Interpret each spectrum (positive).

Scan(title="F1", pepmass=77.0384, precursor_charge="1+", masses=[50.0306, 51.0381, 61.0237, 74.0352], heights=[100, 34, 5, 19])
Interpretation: Composition C6H5+; not identified further. Another ion of the same compound would help confirm this. Much of the strong signal is not assigned to this ion. Eluted at 0.8 min.

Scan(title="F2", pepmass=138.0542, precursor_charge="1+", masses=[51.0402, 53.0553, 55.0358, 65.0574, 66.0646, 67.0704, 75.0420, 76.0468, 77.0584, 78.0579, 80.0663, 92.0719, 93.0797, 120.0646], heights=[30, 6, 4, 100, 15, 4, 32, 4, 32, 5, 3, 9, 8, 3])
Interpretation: Tentative composition C7H8NO2+. Much of the strong signal is not assigned to this ion. Eluted at 0.8 min.

Scan(title="F3", pepmass=120.0806, precursor_charge="1+", masses=[51.0234, 55.0423, 65.0387, 66.0426, 67.0273, 77.0390, 91.0525, 92.0496, 93.0554, 93.0703, 94.0396, 103.0550, 104.0586, 118.0644], heights=[4, 3, 100, 12, 4, 24, 4, 80, 3, 5, 4, 13, 5, 3], assignment=["", "", "C5H5+ (loss of C3H5N)", "", "", "C6H5+ (loss of C2H5N)", "C7H7+ (loss of CH3N)", "C6H6N+ (loss of C2H4)", "", "C7H9+ (loss of HCN)", "", "C8H7+ (loss of NH3)", "", ""])
Interpretation: Composition C8H10N+; not identified further. A better scan would help confirm this. Eluted at 1.4 min.

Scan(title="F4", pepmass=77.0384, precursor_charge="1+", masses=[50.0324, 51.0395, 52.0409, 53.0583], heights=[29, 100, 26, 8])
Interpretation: Composition C6H5+; not identified further. Another ion of the same compound would help confirm this. Much of the strong signal is not assigned to this ion. Eluted at 0.9 min.

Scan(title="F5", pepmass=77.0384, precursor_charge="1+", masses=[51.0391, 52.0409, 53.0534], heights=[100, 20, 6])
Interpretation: Tentative composition C6H5+. Much of the strong signal is not assigned to this ion. Eluted at 0.9 min.

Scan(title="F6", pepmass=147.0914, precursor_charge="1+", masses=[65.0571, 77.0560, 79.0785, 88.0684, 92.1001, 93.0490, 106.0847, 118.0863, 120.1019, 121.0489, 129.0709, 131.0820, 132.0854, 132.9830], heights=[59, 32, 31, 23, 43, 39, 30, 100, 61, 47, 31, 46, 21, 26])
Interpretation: Tentative composition C9H11N2+. A better scan would help confirm this. Eluted at 0.9 min.

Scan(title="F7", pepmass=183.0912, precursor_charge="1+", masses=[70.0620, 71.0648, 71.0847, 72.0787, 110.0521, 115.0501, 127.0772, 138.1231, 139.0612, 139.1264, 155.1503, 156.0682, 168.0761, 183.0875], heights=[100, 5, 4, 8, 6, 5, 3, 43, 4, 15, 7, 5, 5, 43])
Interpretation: Composition C12H11N2+; not identified further. A better scan would help confirm this. Much of the strong signal is not assigned to this ion. Eluted at 1.2 min.

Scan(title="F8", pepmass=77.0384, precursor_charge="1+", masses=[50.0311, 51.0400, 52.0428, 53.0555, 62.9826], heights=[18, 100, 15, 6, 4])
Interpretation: Composition C6H5+; not identified further. Another ion of the same compound would help confirm this. Much of the strong signal is not assigned to this ion. Eluted at 0.8 min.

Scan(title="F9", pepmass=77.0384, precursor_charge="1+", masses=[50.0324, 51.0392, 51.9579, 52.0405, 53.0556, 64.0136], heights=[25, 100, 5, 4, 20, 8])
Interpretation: Composition C6H5+; not identified further. Another ion of the same compound would help confirm this. Much of the strong signal is not assigned to this ion. Eluted at 0.9 min.

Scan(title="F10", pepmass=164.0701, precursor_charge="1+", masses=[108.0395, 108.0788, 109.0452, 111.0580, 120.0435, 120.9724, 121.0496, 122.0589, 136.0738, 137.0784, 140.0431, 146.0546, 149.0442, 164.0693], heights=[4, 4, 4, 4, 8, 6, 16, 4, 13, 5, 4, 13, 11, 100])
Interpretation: Tentative composition C9H10NO2+. Eluted at 1.1 min.

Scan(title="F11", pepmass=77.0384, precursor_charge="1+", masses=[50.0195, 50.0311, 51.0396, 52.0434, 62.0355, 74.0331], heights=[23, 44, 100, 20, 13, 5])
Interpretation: Composition C6H5+; not identified further. Another ion of the same compound would help confirm this. Much of the strong signal is not assigned to this ion. Eluted at 0.8 min.

Scan(title="F12", pepmass=398.1479, precursor_charge="1+", masses=[57.0346, 182.0531, 183.0520, 223.1020, 248.1048, 250.0973, 266.1092, 267.1116, 268.1108, 275.1111, 276.0817, 384.0888, 398.1460], heights=[4, 14, 2, 4, 6, 3, 100, 23, 8, 2, 3, 3, 13], assignment=["C3H5O+", "", "", "", "C9H18N3O3S+ (loss of C7H6N2O2)", "", "", "", "", "", "", "", "precursor"])
Interpretation: Ion C16H24N5O5S+, likely [M+H]+ of C16H23N5O5S; structure open. Likely class: Purine nucleosides. Eluted at 1.2 min.
Chance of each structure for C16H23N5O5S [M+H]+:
- 2-Methylthioribosyl-trans-zeatin, CSc1nc(NCC=C(C)CO)c2ncn(C3OC(CO)C(O)C3O)c2n1: 0.15
- CSc1nc(NC(O)C=C(C)C)c2ncn(C3OC(CO)C(O)C3O)c2n1: 0.11
- other: 0.74

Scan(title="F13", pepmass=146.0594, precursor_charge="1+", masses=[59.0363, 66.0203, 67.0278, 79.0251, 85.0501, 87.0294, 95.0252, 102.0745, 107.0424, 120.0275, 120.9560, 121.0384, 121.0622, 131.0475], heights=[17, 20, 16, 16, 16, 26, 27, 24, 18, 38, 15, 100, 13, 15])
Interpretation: Tentative composition C9H8NO+. A better scan would help confirm this. Eluted at 1.1 min.

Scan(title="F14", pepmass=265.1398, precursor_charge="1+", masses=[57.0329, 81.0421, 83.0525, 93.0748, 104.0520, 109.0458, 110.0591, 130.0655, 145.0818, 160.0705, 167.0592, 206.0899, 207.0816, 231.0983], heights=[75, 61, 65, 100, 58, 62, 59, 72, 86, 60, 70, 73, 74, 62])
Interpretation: Low-mass fragments fit 130.0655 C9H8N+, 57.0329 C3H5O+. Eluted at 1.4 min.

Scan(title="F15", pepmass=247.1431, precursor_charge="1+", masses=[55.0542, 72.0819, 79.0539, 82.0643, 85.0406, 91.0542, 103.0516, 113.0345, 117.0671, 118.0644, 120.0410, 120.0814, 121.0822, 144.0776], heights=[20, 54, 47, 13, 30, 21, 66, 38, 14, 13, 12, 100, 19, 12], assignment=["C4H7+ (loss of C10H12N2O2)", "C4H10N+ (loss of C10H9NO2)", "C6H7+ (loss of C8H12N2O2)", "C5H8N+ (loss of C9H11NO2)", "C3H5N2O+ (loss of C11H14O)", "C7H7+ (loss of C7H12N2O2)", "", "C4H5N2O2+ (loss of C10H14)", "C4H9N2O2+ (loss of C10H10)", "C8H8N+ (loss of C6H11NO2)", "", "C8H10N+ (loss of C6H9NO2)", "", ""])
Interpretation: Tentative composition C14H19N2O2+. Likely class: Carboxylic acids and derivatives. Eluted at 1.4 min.

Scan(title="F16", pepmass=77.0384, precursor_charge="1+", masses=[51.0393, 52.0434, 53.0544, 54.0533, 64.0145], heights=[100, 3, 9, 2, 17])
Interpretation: Composition C6H5+; not identified further. Another ion of the same compound would help confirm this. Much of the strong signal is not assigned to this ion. Eluted at 0.9 min.

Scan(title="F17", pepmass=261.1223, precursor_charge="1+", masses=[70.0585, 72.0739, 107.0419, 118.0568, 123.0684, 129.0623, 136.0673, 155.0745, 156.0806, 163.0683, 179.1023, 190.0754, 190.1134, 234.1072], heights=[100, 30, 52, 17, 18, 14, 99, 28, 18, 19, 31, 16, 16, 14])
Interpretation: Composition C14H17N2O3+; not identified further. A better scan would help confirm this. Much of the strong signal is not assigned to this ion. Eluted at 1.0 min.

Scan(title="F18", pepmass=107.0487, precursor_charge="1+", masses=[51.0227, 53.0398, 55.0178, 55.9352, 67.0428, 77.0385, 79.0541, 80.0510, 81.0603, 81.9365, 82.0658, 91.0534, 93.0565, 107.0499], heights=[12, 24, 10, 12, 12, 100, 12, 31, 10, 12, 12, 8, 10, 42], assignment=["C4H3+ (loss of C3H4O)", "C4H5+ (loss of C3H2O)", "C3H3O+ (loss of C4H4)", "", "", "C6H5+ (loss of CH2O)", "C6H7+ (loss of CO)", "", "", "", "", "", "", "precursor"])
Interpretation: Composition C7H7O+; not identified further. A better scan would help confirm this. Eluted at 0.8 min.

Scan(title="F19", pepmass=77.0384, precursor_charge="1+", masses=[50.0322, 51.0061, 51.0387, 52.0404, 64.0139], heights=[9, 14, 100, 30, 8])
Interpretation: Composition C6H5+; not identified further. Another ion of the same compound would help confirm this. Much of the strong signal is not assigned to this ion. Eluted at 0.9 min.

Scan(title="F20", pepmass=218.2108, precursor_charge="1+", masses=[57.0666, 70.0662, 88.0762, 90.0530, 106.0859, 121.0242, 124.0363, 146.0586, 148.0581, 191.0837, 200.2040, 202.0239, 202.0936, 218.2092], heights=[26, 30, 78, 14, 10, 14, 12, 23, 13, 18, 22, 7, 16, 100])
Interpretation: Composition C12H28NO2+; not identified further. Eluted at 1.4 min.

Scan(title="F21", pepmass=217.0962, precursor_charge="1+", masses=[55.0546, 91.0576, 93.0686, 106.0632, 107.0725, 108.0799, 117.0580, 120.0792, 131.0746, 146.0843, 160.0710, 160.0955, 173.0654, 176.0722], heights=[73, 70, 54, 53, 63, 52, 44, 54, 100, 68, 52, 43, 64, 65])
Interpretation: Tentative composition C12H13N2O2+. Eluted at 1.5 min.

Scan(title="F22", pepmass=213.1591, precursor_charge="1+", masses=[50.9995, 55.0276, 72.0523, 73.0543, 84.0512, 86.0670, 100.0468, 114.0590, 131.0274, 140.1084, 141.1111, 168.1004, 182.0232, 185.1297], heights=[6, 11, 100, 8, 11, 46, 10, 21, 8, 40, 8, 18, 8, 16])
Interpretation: Losses from the precursor: C2H7N to 168.1004. Low-mass fragments fit 55.0276 C2H3N2+. Eluted at 1.3 min.

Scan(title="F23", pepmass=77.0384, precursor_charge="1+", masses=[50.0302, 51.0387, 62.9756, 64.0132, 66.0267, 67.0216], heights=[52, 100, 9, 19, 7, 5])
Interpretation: Composition C6H5+; not identified further. Another ion of the same compound would help confirm this. Much of the strong signal is not assigned to this ion. Eluted at 0.8 min.

Scan(title="F24", pepmass=296.1335, precursor_charge="1+", masses=[121.0522, 125.0683, 136.0605, 138.0187, 164.0936, 165.0982, 166.0967, 194.9267, 199.9801, 210.1138, 296.1364], heights=[2, 2, 6, 2, 78, 4, 3, 2, 2, 2, 100], assignment=["", "", "", "", "C7H10N5+ (loss of C5H8O4)", "", "", "", "", "", "precursor"])
Interpretation: [M+H]+ of C12H17N5O4; a weak lead is n6-ethyladenosine, CCNc1ncnc2c1ncn2C1OC(CO)C(O)C1O or something close to it. Eluted at 0.6 min.
Chance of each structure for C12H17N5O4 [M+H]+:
- N6,N6-Dimethyladenosine, CN(C)c1ncnc2c1ncn2C1OC(CO)C(O)C1O: 0.30
- n6-ethyladenosine, CCNc1ncnc2c1ncn2C1OC(CO)C(O)C1O: 0.03
- other: 0.67

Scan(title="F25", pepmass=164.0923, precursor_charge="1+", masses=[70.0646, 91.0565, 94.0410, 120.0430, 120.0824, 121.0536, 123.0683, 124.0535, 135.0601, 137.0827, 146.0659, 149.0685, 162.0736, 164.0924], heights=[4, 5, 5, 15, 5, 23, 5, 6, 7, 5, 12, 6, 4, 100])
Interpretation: Composition C7H10N5+; not identified further. Eluted at 0.6 min.

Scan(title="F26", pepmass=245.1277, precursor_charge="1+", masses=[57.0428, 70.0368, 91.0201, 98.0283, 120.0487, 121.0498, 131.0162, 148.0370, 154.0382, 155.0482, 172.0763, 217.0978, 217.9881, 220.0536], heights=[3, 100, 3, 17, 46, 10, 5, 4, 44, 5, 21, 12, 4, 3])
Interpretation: Tentative composition C14H17N2O2+. A better scan would help confirm this. Much of the strong signal is not assigned to this ion. Eluted at 1.3 min.

Scan(title="F27", pepmass=227.1746, precursor_charge="1+", masses=[60.0420, 86.0966, 113.0732, 114.0887, 154.1598, 155.1630, 172.9469, 182.1492, 183.1535, 199.1772, 200.1835, 210.0878, 211.0813, 227.1742], heights=[3, 74, 3, 4, 13, 4, 3, 9, 4, 23, 7, 3, 3, 100], assignment=["", "C5H12N+ (loss of C7H11NO2)", "", "", "C10H20N+ (loss of C2H3NO2)", "", "", "", "", "", "", "", "", "precursor"])
Interpretation: Composition C12H23N2O2+; not identified further. Likely class: Carboxylic acids and derivatives. A better scan would help confirm this. Eluted at 1.4 min.
Chance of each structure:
- Leucylleucine, CC(C)CC(N)C(=O)NC(CC(C)C)C(=O)O as [M+H-H2O]+: 0.21
- Cyclo(L-leucyl-leucyl), CC(C)CC1NC(=O)C(CC(C)C)NC1=O as [M+H]+: 0.05
- Cyclo-(Leu-Ile), CCC(C)C1N=C(O)C(CC(C)C)N=C1O as [M+H]+: 0.05
- other: 0.69

Scan(title="F28", pepmass=132.1011, precursor_charge="1+", masses=[51.0214, 58.0642, 59.0730, 60.0807, 73.0270, 77.0371, 80.0488, 91.0558, 104.0468, 105.0321, 106.0651, 116.0526, 117.0553, 132.1006], heights=[25, 60, 70, 27, 29, 19, 10, 9, 18, 10, 24, 9, 11, 100], assignment=["C4H3+ (loss of C2H11NO2)", "C3H8N+ (loss of C3H6O2)", "", "C3H10N+ (loss of C3H4O2)", "C3H5O2+ (loss of C3H9N)", "", "C5H6N+ (loss of CH8O2)", "", "", "", "", "", "", "precursor"])
Interpretation: Ion C6H14NO2+, likely [M+H]+ of C6H13NO2; structure open. Eluted at 0.7 min.
Chance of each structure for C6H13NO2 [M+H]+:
- Beta-alanine betaine, C[N+](C)(C)CCC(=O)[O-]: 0.50
- other: 0.50

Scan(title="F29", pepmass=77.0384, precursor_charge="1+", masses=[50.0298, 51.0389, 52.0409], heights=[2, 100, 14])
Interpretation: Composition C6H5+; not identified further. Another ion of the same compound would help confirm this. Much of the strong signal is not assigned to this ion. Eluted at 0.8 min.

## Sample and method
Sample origin: Antarctic bacteria
Acquired on: Agilent QTOF
Study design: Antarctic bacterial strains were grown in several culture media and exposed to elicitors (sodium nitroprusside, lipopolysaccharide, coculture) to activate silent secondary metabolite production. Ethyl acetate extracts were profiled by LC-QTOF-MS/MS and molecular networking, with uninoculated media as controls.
Medium: R2YE
Treatment: sodium nitroprusside (SNP)
Dataset: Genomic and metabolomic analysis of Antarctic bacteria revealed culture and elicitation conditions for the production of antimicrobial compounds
